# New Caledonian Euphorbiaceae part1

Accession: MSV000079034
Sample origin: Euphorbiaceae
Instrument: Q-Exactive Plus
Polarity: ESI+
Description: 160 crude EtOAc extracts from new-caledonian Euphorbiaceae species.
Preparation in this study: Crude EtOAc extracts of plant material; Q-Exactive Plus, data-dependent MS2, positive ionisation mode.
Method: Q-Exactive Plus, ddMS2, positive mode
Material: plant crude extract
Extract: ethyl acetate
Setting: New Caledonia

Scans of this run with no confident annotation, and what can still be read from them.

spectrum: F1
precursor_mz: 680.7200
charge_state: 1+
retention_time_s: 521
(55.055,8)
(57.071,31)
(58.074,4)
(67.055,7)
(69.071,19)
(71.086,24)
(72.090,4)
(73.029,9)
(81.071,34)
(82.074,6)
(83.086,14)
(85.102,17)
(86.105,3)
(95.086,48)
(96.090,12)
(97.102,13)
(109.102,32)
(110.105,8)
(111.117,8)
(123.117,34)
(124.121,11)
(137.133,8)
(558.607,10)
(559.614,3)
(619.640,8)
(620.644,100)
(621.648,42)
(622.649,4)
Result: Low-mass fragments fit 137.133 C10H17+, 123.117 C9H15+, 109.102 C8H13+.

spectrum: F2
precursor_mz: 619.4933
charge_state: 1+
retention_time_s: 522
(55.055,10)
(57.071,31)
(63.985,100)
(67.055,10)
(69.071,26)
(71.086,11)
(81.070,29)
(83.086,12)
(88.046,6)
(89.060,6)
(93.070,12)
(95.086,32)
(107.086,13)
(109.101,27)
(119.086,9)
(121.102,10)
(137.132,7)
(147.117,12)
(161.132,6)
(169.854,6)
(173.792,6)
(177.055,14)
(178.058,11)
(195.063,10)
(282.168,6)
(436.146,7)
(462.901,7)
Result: Low-mass fragments fit 109.101 C8H13+, 95.086 C7H11+, 81.070 C6H9+.

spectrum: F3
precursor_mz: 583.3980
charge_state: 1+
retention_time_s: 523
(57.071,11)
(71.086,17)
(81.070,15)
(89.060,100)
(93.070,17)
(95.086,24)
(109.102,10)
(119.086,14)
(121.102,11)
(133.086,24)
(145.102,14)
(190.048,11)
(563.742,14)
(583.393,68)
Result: Low-mass fragments fit 93.070 C7H9+, 89.060 C4H9O2+, 71.086 C5H11+.

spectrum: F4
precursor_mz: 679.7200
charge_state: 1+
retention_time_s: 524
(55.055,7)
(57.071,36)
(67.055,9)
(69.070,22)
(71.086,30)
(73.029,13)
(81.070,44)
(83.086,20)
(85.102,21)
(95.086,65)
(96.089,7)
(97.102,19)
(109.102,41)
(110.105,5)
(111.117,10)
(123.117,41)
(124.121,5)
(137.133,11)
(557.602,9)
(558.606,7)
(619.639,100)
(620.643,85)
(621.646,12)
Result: Low-mass fragments fit 123.117 C9H15+, 95.086 C7H11+, 81.070 C6H9+.

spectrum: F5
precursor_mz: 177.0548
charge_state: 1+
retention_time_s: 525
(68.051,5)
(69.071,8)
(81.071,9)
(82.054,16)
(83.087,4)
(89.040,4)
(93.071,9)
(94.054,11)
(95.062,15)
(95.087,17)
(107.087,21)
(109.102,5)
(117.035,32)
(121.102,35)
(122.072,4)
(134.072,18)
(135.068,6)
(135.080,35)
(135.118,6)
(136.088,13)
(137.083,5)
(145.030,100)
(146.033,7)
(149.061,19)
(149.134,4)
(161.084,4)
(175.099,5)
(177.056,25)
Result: Unassigned.

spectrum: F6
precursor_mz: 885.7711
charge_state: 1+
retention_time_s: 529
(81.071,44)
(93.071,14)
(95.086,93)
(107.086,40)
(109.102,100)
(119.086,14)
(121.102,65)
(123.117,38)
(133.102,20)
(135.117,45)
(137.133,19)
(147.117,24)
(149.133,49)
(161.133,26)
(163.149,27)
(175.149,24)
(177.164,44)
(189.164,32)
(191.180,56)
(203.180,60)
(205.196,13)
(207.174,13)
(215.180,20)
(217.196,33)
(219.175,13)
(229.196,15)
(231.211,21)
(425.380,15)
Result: Low-mass fragments fit 163.149 C12H19+, 149.133 C11H17+, 123.117 C9H15+.

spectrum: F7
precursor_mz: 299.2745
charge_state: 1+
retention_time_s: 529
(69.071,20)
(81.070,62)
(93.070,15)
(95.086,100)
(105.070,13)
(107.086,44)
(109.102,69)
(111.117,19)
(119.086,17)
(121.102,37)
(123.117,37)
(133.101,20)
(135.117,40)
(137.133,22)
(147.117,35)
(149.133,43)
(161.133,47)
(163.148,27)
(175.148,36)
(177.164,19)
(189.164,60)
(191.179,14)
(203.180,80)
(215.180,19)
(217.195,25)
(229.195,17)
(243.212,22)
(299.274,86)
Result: Low-mass fragments fit 109.102 C8H13+, 95.086 C7H11+, 81.070 C6H9+.

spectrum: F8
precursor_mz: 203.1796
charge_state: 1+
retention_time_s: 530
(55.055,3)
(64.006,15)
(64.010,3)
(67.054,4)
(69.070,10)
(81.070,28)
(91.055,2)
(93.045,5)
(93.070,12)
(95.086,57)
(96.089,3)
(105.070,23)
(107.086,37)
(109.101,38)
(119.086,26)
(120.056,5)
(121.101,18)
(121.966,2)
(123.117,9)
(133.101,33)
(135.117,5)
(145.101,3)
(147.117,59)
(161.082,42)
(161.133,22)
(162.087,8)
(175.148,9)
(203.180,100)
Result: Low-mass fragments fit 147.117 C11H15+, 109.101 C8H13+, 95.086 C7H11+.

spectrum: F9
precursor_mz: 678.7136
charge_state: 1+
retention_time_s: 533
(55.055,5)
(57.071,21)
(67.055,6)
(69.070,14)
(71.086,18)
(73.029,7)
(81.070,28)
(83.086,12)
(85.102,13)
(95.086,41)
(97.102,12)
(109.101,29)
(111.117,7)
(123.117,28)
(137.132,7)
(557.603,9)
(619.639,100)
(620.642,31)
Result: Low-mass fragments fit 123.117 C9H15+, 109.101 C8H13+, 95.086 C7H11+.

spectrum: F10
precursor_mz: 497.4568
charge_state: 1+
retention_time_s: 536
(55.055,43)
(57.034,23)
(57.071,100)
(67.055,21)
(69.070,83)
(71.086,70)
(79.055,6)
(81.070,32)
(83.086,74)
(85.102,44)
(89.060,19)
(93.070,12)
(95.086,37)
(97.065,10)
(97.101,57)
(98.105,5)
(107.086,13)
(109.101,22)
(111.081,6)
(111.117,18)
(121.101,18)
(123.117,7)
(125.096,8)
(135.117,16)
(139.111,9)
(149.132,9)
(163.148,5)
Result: Low-mass fragments fit 83.086 C6H11+, 71.086 C5H11+, 69.070 C5H9+.

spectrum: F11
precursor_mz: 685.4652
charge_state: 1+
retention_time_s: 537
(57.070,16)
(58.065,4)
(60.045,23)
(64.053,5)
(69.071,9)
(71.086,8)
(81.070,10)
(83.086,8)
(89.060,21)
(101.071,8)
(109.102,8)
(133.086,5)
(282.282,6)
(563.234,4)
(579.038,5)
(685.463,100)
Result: Low-mass fragments fit 89.060 C4H9O2+, 81.070 C6H9+, 60.045 C2H6NO+.

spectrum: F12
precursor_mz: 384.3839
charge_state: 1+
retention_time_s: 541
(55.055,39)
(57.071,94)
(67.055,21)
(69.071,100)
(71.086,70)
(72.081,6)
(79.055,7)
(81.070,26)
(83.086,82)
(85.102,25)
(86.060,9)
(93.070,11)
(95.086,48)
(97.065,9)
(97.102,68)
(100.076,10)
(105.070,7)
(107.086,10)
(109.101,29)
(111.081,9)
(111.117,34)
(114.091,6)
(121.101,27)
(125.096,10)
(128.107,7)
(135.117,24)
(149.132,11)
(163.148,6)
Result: Low-mass fragments fit 97.102 C7H13+, 83.086 C6H11+, 71.086 C5H11+.

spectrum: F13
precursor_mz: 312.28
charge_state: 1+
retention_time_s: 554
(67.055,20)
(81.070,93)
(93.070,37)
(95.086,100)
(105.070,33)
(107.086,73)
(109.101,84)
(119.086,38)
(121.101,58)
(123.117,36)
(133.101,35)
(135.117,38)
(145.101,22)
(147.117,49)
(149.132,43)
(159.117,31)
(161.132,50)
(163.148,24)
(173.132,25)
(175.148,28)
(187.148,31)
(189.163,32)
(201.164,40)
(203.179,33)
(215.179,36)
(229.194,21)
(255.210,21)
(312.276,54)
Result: Low-mass fragments fit 109.101 C8H13+, 95.086 C7H11+, 81.070 C6H9+.

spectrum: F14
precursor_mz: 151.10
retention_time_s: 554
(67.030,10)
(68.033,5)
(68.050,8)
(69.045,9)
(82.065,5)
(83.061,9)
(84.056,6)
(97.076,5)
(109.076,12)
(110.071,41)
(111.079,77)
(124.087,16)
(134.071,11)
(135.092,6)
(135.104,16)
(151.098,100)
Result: Low-mass fragments fit 109.076 C6H9N2+, 83.061 C4H7N2+, 67.030 C3H3N2+.

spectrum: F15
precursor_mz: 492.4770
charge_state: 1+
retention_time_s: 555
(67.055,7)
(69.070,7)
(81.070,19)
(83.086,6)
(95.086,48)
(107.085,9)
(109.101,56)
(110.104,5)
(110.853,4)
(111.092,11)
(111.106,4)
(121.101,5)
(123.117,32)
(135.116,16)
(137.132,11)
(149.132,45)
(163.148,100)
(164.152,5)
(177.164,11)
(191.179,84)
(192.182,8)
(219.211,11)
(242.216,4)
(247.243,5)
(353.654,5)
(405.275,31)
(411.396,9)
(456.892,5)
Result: Low-mass fragments fit 163.148 C12H19+, 109.101 C8H13+, 95.086 C7H11+.

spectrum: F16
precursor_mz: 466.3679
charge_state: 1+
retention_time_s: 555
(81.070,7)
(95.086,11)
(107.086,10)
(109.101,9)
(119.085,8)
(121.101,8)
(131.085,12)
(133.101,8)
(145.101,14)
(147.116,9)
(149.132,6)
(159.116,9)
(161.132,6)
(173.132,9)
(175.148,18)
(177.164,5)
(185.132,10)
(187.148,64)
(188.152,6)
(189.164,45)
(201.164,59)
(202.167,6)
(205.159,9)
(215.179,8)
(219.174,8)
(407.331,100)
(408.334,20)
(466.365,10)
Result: Low-mass fragments fit 145.101 C11H13+, 131.085 C10H11+, 95.086 C7H11+.

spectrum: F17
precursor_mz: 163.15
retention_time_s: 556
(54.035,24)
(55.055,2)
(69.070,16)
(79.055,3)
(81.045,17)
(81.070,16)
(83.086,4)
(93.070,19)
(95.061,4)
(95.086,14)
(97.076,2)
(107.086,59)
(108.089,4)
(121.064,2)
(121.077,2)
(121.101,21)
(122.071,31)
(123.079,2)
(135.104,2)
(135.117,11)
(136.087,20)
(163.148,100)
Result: Low-mass fragments fit 107.086 C8H11+, 93.070 C7H9+, 69.070 C5H9+.

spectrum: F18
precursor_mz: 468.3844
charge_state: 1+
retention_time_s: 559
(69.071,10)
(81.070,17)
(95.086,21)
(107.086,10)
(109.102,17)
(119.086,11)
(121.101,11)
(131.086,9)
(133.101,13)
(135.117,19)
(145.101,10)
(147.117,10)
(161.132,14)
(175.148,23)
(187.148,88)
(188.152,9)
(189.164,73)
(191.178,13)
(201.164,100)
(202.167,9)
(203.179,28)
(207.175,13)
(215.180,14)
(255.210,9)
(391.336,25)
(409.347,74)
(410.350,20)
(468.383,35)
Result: Low-mass fragments fit 109.102 C8H13+, 95.086 C7H11+, 81.070 C6H9+.

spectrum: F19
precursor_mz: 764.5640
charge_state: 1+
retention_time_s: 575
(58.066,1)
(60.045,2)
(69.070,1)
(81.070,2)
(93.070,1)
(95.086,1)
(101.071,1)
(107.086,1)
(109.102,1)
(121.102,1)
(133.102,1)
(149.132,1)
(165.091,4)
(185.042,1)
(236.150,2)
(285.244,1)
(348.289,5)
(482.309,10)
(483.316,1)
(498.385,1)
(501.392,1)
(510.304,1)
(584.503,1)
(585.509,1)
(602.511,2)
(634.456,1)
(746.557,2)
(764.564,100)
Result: Low-mass fragments fit 101.071 C4H9N2O+, 81.070 C6H9+, 60.045 C2H6NO+.
